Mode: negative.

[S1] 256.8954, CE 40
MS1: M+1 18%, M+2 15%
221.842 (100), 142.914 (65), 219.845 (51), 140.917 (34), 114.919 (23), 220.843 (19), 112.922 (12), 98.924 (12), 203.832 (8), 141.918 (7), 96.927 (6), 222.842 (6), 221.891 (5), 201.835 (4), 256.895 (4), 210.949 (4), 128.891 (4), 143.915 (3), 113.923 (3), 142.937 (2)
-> Reads as inorganic or metal-containing ion. Eluted at 4.5 min.

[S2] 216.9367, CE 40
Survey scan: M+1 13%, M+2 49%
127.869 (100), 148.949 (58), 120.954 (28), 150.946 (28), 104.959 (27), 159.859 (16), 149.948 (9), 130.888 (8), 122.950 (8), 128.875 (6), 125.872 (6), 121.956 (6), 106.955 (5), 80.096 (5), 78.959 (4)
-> Reads as inorganic or metal-containing ion. Eluted at 4.1 min.

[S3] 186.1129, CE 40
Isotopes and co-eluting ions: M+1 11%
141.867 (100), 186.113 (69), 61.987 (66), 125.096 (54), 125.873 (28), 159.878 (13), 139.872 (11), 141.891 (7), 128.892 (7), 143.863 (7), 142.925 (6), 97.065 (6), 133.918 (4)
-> Unknown. Eluted at 4.6 min.

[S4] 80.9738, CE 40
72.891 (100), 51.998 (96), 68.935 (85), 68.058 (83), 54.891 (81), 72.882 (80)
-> Reads as inorganic or metal-containing ion. Eluted at 4.1 min.

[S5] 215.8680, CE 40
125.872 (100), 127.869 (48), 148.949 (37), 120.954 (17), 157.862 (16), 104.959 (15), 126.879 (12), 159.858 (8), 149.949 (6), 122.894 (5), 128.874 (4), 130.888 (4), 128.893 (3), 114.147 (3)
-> Reads as inorganic or metal-containing ion. Eluted at 4.3 min.

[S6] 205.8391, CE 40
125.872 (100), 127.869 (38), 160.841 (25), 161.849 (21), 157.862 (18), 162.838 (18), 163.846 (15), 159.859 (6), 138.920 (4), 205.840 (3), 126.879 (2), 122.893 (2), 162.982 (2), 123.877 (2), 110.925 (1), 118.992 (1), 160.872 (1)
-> Reads as inorganic or metal-containing ion. Eluted at 4.2 min.

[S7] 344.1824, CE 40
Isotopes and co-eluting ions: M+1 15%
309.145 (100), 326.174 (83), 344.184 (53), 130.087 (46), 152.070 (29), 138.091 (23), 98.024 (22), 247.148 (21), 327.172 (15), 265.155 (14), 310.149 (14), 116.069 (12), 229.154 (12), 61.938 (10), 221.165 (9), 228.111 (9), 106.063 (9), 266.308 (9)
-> Not annotated. Eluted at 4.1 min.

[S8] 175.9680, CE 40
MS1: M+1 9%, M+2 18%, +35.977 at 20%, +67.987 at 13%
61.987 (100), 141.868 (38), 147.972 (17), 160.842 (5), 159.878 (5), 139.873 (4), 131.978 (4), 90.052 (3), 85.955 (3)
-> Reads as inorganic or metal-containing ion. Eluted at 4.1 min.

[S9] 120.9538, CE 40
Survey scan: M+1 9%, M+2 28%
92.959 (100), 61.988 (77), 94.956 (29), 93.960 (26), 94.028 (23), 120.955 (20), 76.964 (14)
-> Reads as inorganic or metal-containing ion. Eluted at 4.7 min.

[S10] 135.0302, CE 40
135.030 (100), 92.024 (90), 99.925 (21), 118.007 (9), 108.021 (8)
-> The ion is C4H7O5-. Possibly formed in the source. The spectrum may be mixed. Eluted at 4.3 min.

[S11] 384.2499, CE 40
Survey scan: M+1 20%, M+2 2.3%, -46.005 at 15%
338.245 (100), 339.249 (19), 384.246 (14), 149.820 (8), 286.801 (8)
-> Ion formula probably C19H34N3O5-. A better scan would help confirm this. Eluted at 4.1 min.

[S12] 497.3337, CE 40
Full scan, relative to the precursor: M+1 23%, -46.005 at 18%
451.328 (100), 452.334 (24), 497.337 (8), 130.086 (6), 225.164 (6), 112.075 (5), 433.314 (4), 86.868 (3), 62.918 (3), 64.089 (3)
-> Ranked ion formulas (unconfirmed): C23H50N2O7P- (score 0.15, explains 82%). Eluted at 4.7 min.

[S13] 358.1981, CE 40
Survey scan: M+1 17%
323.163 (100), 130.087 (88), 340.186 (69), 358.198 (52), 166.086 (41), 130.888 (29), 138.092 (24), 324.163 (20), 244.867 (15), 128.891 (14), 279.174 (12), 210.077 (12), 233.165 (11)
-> The ion is C16H28N3O6-. Likely class: Polypeptides. Eluted at 4.7 min.
Peak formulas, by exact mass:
- 130.087 C6H12NO2-
- 138.092 C8H12NO-
- 166.086 C9H12NO2- (C7H16N2O4 lost)
- 210.077 C13H10N2O-•
- 340.186 C16H26N3O5- (H2O lost)
- 358.198 C16H28N3O6- precursor

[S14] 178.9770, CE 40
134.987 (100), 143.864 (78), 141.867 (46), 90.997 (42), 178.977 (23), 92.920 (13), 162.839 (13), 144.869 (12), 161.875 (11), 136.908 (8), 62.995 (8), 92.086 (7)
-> Reads as inorganic or metal-containing ion. Eluted at 4.6 min.

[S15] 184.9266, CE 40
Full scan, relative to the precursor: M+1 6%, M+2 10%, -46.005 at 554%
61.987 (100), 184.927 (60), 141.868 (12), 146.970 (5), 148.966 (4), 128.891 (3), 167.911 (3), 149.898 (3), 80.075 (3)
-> Reads as inorganic or metal-containing ion. Eluted at 4.2 min.

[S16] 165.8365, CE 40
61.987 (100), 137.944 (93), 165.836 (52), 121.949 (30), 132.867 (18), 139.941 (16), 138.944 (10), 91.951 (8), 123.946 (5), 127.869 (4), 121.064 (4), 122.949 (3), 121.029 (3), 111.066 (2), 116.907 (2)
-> Reads as inorganic or metal-containing ion. The spectrum may be mixed. Eluted at 4.5 min.

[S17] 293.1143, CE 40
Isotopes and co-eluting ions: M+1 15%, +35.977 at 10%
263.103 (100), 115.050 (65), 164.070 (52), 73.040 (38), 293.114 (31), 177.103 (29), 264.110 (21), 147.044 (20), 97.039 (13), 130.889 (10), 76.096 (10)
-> Likely CC(=O)NC(CO)C(=O)NC(Cc1ccccc1)C(=O)O or a close isomer (C14H18N2O5, [M-H]-). Likely class: Carboxylic acids and derivatives. Eluted at 4.3 min.
Peak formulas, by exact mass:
- 73.040 C2H5N2O-
- 97.039 C4H5N2O- (C10H12O4 lost)
- 115.050 C4H7N2O2- (C10H10O3 lost)
- 147.044 C9H7O2- (C5H10N2O3 lost)
- 164.070 C9H10NO2- (C5H7NO3 lost)
- 177.103 C10H13N2O- (C4H4O4 lost)
- 263.103 C13H15N2O4- (CH2O lost)
- 264.110 C13H16N2O4-•
- 293.114 C14H17N2O5- precursor
Chance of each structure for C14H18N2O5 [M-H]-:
- CC(=O)NC(CO)C(=O)NC(Cc1ccccc1)C(=O)O: 0.78
- something else: 0.22

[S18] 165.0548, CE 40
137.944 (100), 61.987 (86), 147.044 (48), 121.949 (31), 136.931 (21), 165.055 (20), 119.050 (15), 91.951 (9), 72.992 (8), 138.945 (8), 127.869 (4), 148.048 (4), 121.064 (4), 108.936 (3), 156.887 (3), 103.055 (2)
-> The ion is C9H9O3-. The spectrum may be mixed. Eluted at 4.6 min.

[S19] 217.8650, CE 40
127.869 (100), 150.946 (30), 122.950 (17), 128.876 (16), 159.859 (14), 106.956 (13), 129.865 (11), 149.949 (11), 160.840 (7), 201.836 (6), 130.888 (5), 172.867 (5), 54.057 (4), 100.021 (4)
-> Reads as inorganic or metal-containing ion. Eluted at 4.2 min.

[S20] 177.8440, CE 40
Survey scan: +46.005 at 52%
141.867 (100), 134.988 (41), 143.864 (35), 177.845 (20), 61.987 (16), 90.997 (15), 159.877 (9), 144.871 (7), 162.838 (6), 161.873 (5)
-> Reads as inorganic or metal-containing ion. Eluted at 4.4 min.

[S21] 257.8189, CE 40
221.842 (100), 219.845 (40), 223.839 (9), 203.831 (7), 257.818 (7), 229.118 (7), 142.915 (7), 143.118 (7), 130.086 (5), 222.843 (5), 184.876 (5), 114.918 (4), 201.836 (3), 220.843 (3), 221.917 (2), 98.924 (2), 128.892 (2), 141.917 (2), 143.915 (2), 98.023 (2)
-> Reads as inorganic or metal-containing ion. Eluted at 4.0 min.

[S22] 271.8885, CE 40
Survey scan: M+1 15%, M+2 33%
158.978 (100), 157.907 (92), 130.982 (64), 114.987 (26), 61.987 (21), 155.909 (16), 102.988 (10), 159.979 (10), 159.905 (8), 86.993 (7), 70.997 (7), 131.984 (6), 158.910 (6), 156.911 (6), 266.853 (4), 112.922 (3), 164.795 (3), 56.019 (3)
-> Reads as inorganic or metal-containing ion. Eluted at 4.5 min.

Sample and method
Source: Homo sapiens
Instrument: Thermo Orbitrap Exploris 120
Method: negative ion mode, C18
Material: whole blood
Sample: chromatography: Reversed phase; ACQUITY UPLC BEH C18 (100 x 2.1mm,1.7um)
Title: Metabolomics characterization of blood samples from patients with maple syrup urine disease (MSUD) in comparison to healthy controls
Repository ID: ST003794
